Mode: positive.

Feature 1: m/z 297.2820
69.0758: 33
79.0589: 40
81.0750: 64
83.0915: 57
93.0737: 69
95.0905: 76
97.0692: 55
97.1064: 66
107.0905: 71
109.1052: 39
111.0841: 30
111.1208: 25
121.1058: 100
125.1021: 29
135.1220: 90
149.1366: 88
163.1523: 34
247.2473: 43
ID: Tentative composition C19H37O2+. This scan alone may not settle the call. Much of the strong signal is not assigned to this ion. Elutes at 8.2 min.

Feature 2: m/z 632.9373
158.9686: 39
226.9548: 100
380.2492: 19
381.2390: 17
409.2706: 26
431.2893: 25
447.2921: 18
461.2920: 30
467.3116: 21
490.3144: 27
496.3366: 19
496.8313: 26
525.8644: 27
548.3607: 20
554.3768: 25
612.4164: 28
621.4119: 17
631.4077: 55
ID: Likely inorganic or metal-containing ion. This scan alone may not settle the call. Elutes at 11.9 min.

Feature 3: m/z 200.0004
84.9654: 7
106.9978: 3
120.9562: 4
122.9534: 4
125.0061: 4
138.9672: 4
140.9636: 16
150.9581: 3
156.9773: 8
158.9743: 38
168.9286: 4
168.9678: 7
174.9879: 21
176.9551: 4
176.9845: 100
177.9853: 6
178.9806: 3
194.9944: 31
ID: Likely inorganic or metal-containing ion. Elutes at 12.5 min.

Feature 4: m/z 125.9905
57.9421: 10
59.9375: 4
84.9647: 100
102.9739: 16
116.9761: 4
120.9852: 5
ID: Likely inorganic or metal-containing ion. Elutes at 12.4 min.

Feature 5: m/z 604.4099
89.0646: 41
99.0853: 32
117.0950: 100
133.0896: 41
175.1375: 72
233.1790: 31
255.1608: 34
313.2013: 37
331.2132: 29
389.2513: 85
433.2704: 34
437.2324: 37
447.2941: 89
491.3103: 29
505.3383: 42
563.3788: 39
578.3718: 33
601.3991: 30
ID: Tentative composition C28H62NO10S+. The call may need more than this one scan. Elutes at 8.6 min.

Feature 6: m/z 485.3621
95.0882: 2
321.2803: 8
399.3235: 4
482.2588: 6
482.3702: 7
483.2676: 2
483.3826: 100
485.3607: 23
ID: Ion formula C29H50NaO4+; adduct and structure open. Another ion of the same compound would help confirm this. Much of the strong signal is not assigned to this ion. Elutes at 8.1 min.

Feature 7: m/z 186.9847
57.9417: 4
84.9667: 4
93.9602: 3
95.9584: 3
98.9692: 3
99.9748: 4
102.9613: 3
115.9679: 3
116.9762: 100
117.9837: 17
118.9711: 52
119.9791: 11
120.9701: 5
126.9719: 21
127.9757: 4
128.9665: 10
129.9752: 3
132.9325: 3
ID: Likely inorganic or metal-containing ion. Elutes at 12.4 min.

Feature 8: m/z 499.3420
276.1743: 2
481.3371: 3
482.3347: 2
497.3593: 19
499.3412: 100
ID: Tentative composition C29H48NaO5+. This scan alone may not settle the call. Elutes at 8.1 min.

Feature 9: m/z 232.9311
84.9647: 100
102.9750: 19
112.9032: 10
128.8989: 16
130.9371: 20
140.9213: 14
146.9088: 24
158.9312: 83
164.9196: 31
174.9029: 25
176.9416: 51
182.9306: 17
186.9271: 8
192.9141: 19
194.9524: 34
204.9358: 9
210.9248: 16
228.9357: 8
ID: Likely inorganic or metal-containing ion. Elutes at 12.4 min.

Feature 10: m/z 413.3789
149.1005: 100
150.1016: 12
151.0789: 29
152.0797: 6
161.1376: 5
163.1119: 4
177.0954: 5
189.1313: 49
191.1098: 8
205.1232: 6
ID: Tentative composition C29H49O+. This scan alone may not settle the call. Much of the strong signal is not assigned to this ion. Elutes at 8.0 min.

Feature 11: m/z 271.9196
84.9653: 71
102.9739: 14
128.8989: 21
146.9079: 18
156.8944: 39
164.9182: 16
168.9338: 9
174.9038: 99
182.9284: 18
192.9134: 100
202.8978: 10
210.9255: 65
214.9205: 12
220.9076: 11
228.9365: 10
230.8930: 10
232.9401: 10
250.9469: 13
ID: Likely inorganic or metal-containing ion. Elutes at 12.5 min.

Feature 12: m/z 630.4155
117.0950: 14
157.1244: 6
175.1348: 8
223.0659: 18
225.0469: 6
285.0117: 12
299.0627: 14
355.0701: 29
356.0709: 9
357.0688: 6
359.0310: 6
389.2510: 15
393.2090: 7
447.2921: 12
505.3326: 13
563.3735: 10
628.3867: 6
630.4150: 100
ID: Likely siloxane background ion. Elutes at 9.0 min.

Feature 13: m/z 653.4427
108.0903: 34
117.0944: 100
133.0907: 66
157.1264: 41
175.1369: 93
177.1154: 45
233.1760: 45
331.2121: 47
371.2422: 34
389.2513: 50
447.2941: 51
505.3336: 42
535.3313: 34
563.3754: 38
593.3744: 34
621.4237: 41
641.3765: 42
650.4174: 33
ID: Losses from the precursor: CH4O to 621.4237. No formula scored well. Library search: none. Elutes at 8.8 min.

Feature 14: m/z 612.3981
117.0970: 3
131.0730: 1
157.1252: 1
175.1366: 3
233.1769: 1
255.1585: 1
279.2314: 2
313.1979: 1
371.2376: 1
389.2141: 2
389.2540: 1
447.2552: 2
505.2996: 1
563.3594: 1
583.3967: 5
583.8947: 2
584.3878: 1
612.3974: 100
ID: No formula scored well. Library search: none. Elutes at 8.0 min.

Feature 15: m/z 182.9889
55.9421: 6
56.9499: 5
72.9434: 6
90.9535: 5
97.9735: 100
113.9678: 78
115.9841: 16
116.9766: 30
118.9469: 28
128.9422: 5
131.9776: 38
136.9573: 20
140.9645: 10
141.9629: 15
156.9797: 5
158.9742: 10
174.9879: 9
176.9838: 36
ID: Likely inorganic or metal-containing ion. Elutes at 12.5 min.

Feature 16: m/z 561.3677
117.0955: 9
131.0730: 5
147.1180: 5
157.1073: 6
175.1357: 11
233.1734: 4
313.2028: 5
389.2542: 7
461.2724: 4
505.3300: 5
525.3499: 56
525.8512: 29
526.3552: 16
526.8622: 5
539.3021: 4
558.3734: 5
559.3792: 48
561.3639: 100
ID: Losses from the precursor: 2 H2O to 525.3499. No formula scored well. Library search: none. Elutes at 8.1 min.

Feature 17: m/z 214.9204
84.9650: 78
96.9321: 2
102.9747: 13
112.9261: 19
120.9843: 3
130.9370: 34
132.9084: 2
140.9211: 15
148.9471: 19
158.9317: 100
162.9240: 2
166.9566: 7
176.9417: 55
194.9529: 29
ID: Likely inorganic or metal-containing ion. Elutes at 12.5 min.

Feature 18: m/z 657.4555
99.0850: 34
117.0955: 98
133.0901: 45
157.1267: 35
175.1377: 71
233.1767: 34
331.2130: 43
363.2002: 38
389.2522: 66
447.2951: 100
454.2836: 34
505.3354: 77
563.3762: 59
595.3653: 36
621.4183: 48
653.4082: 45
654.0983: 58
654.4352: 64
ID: Tentative composition C34H66NaO10+. The call may need more than this one scan. Much of the strong signal is not assigned to this ion. Elutes at 9.6 min.

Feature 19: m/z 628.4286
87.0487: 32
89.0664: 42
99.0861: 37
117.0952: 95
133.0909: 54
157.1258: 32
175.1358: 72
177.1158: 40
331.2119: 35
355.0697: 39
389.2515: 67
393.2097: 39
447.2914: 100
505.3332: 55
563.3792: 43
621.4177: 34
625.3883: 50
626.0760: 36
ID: Likely siloxane background ion. This scan alone may not settle the call. Elutes at 9.0 min.

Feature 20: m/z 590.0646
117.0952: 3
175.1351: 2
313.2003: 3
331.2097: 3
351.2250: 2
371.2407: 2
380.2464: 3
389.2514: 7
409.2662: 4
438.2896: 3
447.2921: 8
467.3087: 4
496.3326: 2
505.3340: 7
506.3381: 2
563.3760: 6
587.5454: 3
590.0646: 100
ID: Likely inorganic or metal-containing ion. This scan alone may not settle the call. Elutes at 10.1 min.

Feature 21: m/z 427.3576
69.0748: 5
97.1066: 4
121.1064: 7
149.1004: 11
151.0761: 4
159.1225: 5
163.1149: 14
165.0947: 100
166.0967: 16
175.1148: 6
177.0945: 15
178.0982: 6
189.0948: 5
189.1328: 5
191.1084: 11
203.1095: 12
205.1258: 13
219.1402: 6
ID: Tentative composition C29H47O2+. This scan alone may not settle the call. Much of the strong signal is not assigned to this ion. Elutes at 8.3 min.

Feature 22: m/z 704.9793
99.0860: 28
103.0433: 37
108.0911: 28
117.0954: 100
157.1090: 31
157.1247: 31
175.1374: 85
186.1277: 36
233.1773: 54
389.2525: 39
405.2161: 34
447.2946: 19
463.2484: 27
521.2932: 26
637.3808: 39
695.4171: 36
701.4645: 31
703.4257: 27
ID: Candidate ion formulas, none certain: C18H21BrF2KN4O16+, score 1.00. The first would be C18H21BrF2N4O16 as [M+K]+. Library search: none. Elutes at 8.1 min.

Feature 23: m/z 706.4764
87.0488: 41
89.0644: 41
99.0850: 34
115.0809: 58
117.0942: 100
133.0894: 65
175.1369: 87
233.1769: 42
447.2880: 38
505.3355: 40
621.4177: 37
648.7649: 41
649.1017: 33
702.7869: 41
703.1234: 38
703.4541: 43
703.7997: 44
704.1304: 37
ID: Tentative composition C36H68NO12+. The call may need more than this one scan. Elutes at 9.1 min.

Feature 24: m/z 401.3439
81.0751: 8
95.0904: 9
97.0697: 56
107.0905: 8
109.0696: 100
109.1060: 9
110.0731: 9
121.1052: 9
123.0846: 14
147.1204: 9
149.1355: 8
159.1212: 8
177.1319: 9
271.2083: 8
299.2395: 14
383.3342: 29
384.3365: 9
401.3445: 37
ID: C27H45O2+; most likely C27H44O2 as [M+H]+. No structure assigned. Much of the strong signal is not assigned to this ion. Elutes at 8.2 min.

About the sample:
Source: Mus musculus
Mass spectrometer: impact
Study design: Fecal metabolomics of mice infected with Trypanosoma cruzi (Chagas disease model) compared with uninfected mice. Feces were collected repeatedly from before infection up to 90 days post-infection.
Health: Chagas disease (infected)
Time: day 17 post-infection
Method: LC-MS C18 positive ESI, maXis Impact
Material: feces
Treatment: Trypanosoma cruzi infection (CL+Luc)
Extract: 50% methanol
Latitude and longitude as deposited: 32.84 N, 117.26 W
Infection phase: post
Accession: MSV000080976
